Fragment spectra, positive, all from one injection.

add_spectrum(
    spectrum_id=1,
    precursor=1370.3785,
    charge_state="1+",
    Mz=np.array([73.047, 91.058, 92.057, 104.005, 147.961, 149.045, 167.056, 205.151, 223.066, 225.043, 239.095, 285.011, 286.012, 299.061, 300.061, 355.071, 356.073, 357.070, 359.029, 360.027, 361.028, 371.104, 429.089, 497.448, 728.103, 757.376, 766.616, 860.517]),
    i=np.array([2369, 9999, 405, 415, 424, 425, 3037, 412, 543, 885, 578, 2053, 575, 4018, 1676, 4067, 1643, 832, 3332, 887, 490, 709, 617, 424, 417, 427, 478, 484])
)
Reads as siloxane background ion. It comes off at 7.2 min.

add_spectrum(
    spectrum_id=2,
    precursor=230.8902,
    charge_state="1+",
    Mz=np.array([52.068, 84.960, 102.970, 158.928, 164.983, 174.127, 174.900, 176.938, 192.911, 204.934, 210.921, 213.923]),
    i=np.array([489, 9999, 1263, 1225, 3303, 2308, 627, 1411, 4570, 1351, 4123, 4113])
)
Tentative composition C4HBrNaO5+. Some main peaks are unassigned, so the spectrum may be mixed. It comes off at 8.3 min.

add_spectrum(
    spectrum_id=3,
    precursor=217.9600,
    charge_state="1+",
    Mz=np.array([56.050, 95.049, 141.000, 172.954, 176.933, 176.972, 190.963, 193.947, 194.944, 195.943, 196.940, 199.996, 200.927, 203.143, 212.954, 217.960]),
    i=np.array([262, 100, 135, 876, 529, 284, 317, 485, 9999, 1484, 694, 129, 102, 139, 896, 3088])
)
Reads as inorganic or metal-containing ion. It comes off at 8.4 min.

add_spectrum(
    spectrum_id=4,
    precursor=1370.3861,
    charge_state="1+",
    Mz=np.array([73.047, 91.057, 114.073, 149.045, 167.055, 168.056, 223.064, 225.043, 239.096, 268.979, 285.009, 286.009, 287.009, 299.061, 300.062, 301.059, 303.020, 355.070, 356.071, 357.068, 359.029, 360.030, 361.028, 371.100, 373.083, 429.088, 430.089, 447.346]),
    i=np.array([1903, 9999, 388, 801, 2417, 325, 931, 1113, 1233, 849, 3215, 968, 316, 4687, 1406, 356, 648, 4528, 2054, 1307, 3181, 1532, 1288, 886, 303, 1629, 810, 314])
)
Reads as siloxane background ion. It comes off at 6.7 min.

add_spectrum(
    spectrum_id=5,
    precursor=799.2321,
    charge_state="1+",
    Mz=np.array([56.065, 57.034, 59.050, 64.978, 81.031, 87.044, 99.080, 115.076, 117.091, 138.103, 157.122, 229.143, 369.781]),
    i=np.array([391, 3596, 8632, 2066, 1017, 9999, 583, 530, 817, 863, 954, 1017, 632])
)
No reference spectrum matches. No formula scored well. By mass alone: 87.044 C4H7O2+, 59.050 C3H7O+, 57.034 C3H5O+. It comes off at 7.0 min.

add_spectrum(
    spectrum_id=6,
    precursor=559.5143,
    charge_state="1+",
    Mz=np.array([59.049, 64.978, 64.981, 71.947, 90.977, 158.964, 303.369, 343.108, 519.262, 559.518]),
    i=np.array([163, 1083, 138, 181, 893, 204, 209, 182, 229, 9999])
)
Ion formula C34H68N2NaO2+; adduct and structure open. Another ion of the same compound would help confirm this. It comes off at 7.2 min.

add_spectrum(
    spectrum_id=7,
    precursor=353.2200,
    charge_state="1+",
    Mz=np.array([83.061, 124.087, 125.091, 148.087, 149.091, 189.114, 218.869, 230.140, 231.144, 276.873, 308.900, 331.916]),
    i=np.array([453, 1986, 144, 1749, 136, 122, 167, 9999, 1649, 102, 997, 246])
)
Probably not a sample metabolite as such: magnesium adduct ion, MgC13H35N3O4S+. It comes off at 7.7 min.

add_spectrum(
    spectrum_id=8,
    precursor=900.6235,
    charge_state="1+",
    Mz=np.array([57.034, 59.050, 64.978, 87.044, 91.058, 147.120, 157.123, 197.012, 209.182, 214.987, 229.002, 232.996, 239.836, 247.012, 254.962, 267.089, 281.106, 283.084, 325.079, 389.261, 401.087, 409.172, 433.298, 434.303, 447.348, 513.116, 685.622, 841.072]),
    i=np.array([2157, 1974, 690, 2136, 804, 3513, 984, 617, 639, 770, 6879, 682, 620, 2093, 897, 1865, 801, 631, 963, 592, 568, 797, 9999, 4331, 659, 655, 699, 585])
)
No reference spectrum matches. No formula scored well. By mass alone: 87.044 C4H7O2+, 59.050 C3H7O+, 57.034 C3H5O+. It comes off at 7.0 min.

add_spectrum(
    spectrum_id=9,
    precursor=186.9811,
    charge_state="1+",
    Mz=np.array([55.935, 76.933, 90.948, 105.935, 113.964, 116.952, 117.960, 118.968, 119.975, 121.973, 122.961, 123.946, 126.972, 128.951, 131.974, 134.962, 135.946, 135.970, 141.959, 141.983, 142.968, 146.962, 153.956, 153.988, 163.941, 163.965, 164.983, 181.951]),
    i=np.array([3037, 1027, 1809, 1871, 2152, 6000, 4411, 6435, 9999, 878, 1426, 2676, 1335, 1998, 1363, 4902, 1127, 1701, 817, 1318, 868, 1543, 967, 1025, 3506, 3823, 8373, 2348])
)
Reads as inorganic or metal-containing ion. It comes off at 7.9 min.

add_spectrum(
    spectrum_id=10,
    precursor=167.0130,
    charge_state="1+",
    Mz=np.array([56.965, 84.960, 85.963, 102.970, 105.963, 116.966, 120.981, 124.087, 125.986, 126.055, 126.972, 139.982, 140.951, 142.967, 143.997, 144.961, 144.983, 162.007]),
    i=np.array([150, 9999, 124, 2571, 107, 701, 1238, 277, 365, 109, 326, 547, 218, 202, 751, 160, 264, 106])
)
Reads as inorganic or metal-containing ion. It comes off at 8.3 min.

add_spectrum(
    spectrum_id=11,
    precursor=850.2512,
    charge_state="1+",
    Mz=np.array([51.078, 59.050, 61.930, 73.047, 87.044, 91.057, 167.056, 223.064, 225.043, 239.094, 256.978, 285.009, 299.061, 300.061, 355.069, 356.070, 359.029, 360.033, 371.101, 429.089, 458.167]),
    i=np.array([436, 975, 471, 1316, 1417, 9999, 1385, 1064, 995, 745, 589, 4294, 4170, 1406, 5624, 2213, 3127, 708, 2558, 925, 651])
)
Reads as siloxane background ion. It comes off at 6.3 min.

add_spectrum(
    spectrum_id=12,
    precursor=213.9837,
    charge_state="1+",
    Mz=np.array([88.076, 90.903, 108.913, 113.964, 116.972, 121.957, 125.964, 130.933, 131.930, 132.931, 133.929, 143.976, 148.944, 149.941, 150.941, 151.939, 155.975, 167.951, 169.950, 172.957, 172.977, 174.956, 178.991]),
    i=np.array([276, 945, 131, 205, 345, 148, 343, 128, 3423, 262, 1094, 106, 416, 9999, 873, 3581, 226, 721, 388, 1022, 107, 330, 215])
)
Reads as inorganic or metal-containing ion. It comes off at 7.8 min.

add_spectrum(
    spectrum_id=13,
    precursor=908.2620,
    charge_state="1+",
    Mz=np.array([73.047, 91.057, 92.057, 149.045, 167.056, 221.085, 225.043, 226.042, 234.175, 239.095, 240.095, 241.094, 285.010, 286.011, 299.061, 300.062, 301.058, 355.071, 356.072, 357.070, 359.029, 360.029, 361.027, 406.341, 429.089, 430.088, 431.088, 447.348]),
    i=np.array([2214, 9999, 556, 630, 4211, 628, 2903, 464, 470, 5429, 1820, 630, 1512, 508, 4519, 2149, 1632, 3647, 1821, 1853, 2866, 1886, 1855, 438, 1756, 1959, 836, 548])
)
Reads as siloxane background ion. It comes off at 7.4 min.

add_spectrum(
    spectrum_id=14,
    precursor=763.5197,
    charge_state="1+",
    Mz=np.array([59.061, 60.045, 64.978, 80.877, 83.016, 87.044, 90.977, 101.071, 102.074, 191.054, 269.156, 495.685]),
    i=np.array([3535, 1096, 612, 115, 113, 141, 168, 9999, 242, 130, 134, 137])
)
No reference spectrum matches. No formula scored well. By mass alone: 101.071 C4H9N2O+, 60.045 C2H6NO+, 59.061 C2H7N2+. It comes off at 7.7 min.

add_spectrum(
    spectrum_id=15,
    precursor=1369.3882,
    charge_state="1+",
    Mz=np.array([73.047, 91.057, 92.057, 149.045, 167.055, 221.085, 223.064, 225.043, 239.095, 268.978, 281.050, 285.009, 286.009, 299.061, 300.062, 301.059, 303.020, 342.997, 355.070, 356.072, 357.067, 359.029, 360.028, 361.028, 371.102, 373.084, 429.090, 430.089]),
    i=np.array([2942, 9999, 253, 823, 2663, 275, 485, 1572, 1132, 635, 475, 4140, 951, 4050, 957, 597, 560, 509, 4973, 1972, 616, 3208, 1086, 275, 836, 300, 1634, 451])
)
Reads as siloxane background ion. It comes off at 6.9 min.

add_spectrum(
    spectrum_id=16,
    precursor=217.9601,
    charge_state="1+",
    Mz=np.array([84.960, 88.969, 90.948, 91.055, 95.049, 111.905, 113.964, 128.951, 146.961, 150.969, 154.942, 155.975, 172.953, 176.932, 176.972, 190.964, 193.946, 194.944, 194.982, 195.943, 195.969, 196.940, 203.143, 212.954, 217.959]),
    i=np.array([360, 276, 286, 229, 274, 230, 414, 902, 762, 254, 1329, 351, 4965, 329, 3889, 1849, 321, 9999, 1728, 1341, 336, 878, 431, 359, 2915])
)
Reads as inorganic or metal-containing ion. It comes off at 8.0 min.

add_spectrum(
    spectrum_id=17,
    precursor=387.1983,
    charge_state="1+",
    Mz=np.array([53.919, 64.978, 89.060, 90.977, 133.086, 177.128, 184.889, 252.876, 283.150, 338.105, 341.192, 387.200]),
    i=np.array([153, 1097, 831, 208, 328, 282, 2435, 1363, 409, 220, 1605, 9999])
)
Tentative composition C17H32NaO8+. Another ion of the same compound would help confirm this. It comes off at 7.5 min.

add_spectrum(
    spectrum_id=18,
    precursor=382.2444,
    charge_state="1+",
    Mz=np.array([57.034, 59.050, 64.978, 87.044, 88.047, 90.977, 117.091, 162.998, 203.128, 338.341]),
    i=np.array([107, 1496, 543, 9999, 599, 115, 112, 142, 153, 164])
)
Ion C17H36NO8+, likely [M+NH4]+ of C17H32O8; structure open. A better scan would help confirm this. It comes off at 7.5 min.
Peak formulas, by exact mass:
- 59.050 C3H7O+
- 87.044 C4H7O2+

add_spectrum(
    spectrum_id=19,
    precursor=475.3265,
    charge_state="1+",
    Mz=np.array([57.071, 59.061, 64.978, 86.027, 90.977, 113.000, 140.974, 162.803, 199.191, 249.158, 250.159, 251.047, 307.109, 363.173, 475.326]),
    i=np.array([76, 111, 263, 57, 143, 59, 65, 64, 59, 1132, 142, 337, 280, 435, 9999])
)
Ion formula C24H44N4NaO4+; adduct and structure open. Another ion of the same compound would help confirm this. It comes off at 6.7 min.

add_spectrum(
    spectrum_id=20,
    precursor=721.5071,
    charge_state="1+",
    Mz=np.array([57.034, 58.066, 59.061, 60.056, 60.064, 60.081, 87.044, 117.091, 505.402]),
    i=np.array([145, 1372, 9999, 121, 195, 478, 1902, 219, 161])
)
Tentative composition C44H70N2O4P+. Another ion of the same compound would help confirm this. It comes off at 7.0 min.
Peak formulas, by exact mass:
- 58.066 C3H8N+
- 59.061 C2H7N2+
- 60.081 C3H10N+

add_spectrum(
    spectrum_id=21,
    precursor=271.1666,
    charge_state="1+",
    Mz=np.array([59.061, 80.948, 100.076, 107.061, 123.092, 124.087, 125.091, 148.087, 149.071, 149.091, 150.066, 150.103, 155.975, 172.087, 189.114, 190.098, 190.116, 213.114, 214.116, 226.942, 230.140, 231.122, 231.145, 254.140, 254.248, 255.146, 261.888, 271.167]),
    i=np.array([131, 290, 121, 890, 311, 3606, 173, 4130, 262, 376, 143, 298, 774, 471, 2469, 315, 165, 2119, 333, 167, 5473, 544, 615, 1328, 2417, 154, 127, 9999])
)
Tentative composition C14H19N6+. It comes off at 7.7 min.
Peak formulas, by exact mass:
- 107.061 C6H7N2+
- 123.092 C7H11N2+
- 124.087 C6H10N3+
- 148.087 C8H10N3+
- 150.103 C8H12N3+
- 172.087 C10H10N3+ (C4H9N3 lost)
- 189.114 C10H13N4+ (C4H6N2 lost)
- 213.114 C12H13N4+ (C2H6N2 lost)
- 230.140 C12H16N5+ (C2H3N lost)
- 254.140 C14H16N5+ (NH3 lost)
- 271.167 precursor

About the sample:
MS platform: Q Exactive
Study design: Metabolic profiling of a molecule named 94NPD1 related to kulomo, from the sea hare-like mollusc Philinopsis speciosa. The run set holds one sample together with blanks and a standard mix.
Run type: blank
Method: C18 RP UHPLC, positive LC-MS/MS, Q Exactive
Data set: Kulomo-related molecule 94NPD1
MassIVE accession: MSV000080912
